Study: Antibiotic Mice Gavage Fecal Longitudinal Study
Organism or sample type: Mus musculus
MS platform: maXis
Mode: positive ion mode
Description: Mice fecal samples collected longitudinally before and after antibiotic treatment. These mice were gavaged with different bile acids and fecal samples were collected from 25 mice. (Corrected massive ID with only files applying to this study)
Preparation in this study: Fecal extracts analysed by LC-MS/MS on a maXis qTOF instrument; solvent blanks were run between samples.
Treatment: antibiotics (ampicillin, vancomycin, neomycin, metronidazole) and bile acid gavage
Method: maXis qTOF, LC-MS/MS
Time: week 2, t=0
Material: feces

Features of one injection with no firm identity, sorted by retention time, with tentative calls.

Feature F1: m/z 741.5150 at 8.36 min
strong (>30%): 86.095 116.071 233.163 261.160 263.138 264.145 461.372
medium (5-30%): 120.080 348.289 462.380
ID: Likely formula C42H68N4O7 ([M+H]+, ion C42H69N4O7+). Estimated probability 0.88.
Fragment ions: 462.380: C25H52NO6+ | 348.289: C22H38NO2+ | 264.145: C11H22NO6+ | 263.138: C14H19N2O3+ | 261.160: C15H21N2O2+ | 233.163: C14H21N2O+ | 116.071: C5H10NO2+

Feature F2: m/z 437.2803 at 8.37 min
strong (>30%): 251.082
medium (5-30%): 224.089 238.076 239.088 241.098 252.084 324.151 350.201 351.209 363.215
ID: Best ion formula, uncertain: C27H37N2O3+. Estimated probability 0.74.
Structure candidates for C27H36N2O3 [M+H]+, most likely first: 0.21 COC(C)(C)CCCNc1ccc(NCCCC(C)C)c2c1C(=O)c1ccccc1C2=O | 0.79 none of these
Fragment ions: 350.201: C27H26+• | 251.082: C15H11N2O2+ | 241.098: C14H13N2O2+

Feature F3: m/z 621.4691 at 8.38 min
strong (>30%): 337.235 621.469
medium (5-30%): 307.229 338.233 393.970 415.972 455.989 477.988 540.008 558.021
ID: Best ion formula, uncertain: C35H66NaO7+.
Fragment ions: 621.469: precursor | 337.235: C18H34NaO4+
